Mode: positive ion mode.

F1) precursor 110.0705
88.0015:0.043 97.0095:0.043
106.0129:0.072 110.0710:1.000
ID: Composition C5H8N3+; not identified further. A better scan would help confirm this. It comes off at 869 s.

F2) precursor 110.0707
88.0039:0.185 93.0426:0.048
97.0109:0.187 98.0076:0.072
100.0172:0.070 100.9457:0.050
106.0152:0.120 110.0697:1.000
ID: Tentative composition C5H8N3+. A better scan would help confirm this. It comes off at 866 s.

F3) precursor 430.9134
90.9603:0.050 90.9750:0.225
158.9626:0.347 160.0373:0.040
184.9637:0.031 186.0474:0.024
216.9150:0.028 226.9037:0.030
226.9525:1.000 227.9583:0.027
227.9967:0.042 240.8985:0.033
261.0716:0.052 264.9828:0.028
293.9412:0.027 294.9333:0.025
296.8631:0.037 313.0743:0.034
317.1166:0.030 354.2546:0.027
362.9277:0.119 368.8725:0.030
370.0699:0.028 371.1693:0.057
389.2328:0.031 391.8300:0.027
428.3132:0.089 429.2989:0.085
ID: Likely inorganic or metal-containing ion. It comes off at 867 s.

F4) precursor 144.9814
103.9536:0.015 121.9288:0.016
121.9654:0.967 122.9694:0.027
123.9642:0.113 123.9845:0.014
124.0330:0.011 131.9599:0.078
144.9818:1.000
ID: Likely inorganic or metal-containing ion. It comes off at 867 s.

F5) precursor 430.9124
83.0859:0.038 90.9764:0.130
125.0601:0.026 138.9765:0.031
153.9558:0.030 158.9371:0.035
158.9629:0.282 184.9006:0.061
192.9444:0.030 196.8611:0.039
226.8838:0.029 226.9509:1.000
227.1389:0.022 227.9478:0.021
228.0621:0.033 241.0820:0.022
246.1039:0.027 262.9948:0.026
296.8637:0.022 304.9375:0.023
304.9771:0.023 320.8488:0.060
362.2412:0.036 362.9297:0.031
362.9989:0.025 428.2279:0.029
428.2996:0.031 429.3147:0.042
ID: Likely inorganic or metal-containing ion. It comes off at 869 s.

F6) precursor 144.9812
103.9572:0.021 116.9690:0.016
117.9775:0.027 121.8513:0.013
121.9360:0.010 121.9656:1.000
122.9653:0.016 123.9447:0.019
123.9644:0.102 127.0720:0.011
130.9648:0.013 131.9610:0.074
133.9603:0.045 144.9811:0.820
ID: Likely inorganic or metal-containing ion. It comes off at 865 s.

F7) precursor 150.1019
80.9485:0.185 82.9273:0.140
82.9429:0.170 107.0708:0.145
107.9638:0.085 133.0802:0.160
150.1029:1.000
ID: Tentative composition C8H12N3+. A better scan would help confirm this. It comes off at 864 s.

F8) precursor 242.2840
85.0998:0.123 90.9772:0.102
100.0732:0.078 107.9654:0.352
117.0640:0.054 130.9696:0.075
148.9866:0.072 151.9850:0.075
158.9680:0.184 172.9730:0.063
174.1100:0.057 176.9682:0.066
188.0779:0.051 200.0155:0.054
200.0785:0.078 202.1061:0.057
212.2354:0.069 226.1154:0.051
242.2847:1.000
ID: Tentative composition C16H36N+. It comes off at 866 s.

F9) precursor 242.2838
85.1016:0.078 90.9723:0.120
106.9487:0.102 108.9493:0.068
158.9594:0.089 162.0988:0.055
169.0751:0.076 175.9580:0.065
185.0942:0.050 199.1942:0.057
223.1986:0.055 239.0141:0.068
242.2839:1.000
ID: Tentative composition C16H36N+. It comes off at 865 s.

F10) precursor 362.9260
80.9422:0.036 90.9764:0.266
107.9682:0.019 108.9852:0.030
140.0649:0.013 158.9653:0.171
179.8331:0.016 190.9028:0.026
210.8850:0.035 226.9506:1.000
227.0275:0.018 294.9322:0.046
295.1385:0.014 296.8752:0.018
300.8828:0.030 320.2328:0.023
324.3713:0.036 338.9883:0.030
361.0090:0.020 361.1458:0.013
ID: Likely inorganic or metal-containing ion. It comes off at 866 s.

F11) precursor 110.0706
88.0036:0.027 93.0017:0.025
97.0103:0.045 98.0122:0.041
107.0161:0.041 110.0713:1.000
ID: Tentative composition C5H8N3+. A better scan would help confirm this. It comes off at 864 s.

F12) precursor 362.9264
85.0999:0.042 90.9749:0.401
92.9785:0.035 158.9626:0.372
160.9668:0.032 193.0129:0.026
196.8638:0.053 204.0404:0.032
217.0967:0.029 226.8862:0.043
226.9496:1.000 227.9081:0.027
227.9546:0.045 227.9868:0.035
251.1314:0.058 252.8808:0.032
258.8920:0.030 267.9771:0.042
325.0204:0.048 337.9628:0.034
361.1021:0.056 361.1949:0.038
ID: Likely inorganic or metal-containing ion. It comes off at 865 s.

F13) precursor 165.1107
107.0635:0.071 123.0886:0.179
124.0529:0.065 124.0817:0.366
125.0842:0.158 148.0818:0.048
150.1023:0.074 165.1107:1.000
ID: Tentative composition C6H14N4Na+. The call may need more than this one scan. It comes off at 866 s.

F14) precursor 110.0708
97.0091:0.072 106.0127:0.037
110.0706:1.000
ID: Composition C5H8N3+; not identified further. A better scan would help confirm this. It comes off at 867 s.

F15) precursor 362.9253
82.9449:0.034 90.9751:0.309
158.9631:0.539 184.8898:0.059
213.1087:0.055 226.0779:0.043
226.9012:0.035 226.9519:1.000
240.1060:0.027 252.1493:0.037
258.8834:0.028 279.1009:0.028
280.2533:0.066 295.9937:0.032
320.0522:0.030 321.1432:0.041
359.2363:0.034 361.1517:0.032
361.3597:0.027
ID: Likely inorganic or metal-containing ion. It comes off at 867 s.

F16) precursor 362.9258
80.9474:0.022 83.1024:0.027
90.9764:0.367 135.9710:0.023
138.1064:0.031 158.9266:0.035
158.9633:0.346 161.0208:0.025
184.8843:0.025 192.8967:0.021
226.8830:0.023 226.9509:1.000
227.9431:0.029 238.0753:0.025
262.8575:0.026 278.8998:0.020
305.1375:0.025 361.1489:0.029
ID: Likely inorganic or metal-containing ion. It comes off at 863 s.

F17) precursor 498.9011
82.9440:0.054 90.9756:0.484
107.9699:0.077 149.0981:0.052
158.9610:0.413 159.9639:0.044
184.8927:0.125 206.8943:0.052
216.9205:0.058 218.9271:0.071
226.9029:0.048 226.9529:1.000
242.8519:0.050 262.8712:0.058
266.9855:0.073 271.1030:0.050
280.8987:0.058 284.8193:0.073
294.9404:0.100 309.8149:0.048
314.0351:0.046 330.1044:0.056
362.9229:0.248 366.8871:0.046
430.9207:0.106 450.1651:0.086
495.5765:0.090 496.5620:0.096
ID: Likely inorganic or metal-containing ion. It comes off at 869 s.

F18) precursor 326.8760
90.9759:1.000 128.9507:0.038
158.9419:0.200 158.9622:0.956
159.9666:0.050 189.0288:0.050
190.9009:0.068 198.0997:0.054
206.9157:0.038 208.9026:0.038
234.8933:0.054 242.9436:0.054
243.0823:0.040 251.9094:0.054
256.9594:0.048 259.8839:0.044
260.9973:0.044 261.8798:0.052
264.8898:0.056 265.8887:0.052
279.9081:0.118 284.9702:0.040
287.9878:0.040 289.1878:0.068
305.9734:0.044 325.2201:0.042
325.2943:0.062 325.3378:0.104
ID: Likely inorganic or metal-containing ion. A better scan would help confirm this. It comes off at 863 s.

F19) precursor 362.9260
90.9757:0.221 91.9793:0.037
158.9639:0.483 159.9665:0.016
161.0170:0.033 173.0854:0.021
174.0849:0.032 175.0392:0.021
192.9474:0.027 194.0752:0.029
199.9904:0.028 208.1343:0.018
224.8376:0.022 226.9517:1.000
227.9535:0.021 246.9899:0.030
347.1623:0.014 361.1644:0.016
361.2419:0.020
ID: Likely inorganic or metal-containing ion. It comes off at 868 s.

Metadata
Species: Citrus sinensis
MS platform: maXis 4G
Preparation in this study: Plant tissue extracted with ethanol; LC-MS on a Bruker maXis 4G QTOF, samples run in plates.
Genotype: rootstock: Swingle
Material: Budwood
Strain: Hamlin
Hlb disease rating: 5
Health: Sick
Study: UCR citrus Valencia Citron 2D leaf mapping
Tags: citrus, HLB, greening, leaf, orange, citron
